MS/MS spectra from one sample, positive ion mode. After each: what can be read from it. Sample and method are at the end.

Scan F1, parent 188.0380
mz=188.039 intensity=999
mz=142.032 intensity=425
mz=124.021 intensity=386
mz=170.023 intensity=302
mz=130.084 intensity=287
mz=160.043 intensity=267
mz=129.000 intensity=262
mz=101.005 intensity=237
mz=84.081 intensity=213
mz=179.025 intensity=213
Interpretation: Neutral losses: CO to 160.043, CH2O2 to 142.032, CH2O2 + H2O to 124.021. Fragments with one fitting formula: 84.081 C5H10N+. Commonly read as 84.081 (lysine or pipecolate immonium), though other structures fit. No confident formula. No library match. tR 16 s.

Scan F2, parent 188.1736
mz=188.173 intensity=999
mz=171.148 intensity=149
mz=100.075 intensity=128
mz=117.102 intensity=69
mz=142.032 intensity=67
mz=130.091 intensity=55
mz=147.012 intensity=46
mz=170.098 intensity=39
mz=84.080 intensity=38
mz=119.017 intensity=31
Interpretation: Tentative composition C9H22N3O+. tR 17 s.

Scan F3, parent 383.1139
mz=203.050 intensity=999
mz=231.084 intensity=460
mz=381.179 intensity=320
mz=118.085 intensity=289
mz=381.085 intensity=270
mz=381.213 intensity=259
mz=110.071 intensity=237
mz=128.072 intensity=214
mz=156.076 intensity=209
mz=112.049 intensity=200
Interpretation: Neutral losses: C6H12O6 to 203.050. Fragments with one fitting formula: 118.085 C5H12NO2+. No confident formula. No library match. tR 19 s.

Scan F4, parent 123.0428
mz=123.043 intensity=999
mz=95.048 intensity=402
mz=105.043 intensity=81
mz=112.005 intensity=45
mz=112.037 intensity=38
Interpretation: Tentative composition C7H7O2+. Confidence 0.54. tR 35 s.
Peaks:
- 123.043 precursor
- 95.048 C6H7O+
Possible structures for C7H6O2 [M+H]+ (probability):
- 0.36 4-hydroxybenzaldehyde, O=Cc1ccc(O)cc1
- 0.64 none of these

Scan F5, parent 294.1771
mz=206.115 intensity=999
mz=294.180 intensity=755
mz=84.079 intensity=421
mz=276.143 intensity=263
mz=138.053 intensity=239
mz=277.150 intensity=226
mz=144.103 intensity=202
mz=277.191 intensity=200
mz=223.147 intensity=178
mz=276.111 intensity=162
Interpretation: Tentative composition C15H24N3O3+. A better scan would help confirm this. Confidence 0.64. tR 54 s.
Peaks:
- 294.180 precursor
- 277.150 C15H21N2O3+
- 206.115 C12H16NO2+
- 138.053 C7H8NO2+
- 84.079 C5H10N+
Possible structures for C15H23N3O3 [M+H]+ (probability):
- 0.17 Lysylphenylalanine, NCCCCC(N)C(=O)NC(Cc1ccccc1)C(=O)O
- 0.04 phenylalanyllysine, NCCCCC(NC(=O)C(N)Cc1ccccc1)C(=O)O
- 0.79 none of these

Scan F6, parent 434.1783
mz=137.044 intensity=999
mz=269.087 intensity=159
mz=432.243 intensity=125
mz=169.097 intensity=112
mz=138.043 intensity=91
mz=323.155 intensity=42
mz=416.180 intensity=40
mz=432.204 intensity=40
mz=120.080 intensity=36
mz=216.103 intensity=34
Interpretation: No confident formula. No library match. tR 67 s.

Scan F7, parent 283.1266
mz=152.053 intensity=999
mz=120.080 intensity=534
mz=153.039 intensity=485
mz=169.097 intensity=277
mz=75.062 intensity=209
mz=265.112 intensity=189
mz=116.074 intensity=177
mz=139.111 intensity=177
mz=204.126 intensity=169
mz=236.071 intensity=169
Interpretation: Fragments with one fitting formula: 120.080 C8H10N+. Commonly read as 120.080 (phenylalanine immonium), though other structures fit. No confident formula. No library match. tR 74 s.

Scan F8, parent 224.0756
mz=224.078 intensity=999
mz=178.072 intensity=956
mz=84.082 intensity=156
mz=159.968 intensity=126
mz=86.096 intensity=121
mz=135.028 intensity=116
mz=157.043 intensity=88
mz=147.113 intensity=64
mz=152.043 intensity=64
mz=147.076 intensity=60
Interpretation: Likely formula C8H9N5O3 ([M+H]+, ion C8H10N5O3+). A better scan would help confirm this. Confidence 0.88. tR 85 s.
Peaks:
- 224.078 precursor
- 178.072 C7H8N5O+
- 152.043 C6H6N3O2+
- 135.028 C5H3N4O+
Possible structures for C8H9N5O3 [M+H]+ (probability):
- 0.37 2-[(6-oxo-1,7-dihydropurin-2-yl)amino]propanoic acid, CC(Nc1nc2nc[nH]c2c(=O)[nH]1)C(=O)O
- 0.63 none of these

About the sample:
Species: Mus musculus
Mass spectrometer: maXis
Preparation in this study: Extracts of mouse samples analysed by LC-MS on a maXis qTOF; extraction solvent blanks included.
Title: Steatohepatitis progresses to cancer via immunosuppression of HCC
Tags: HCC, NAFLD, NASH
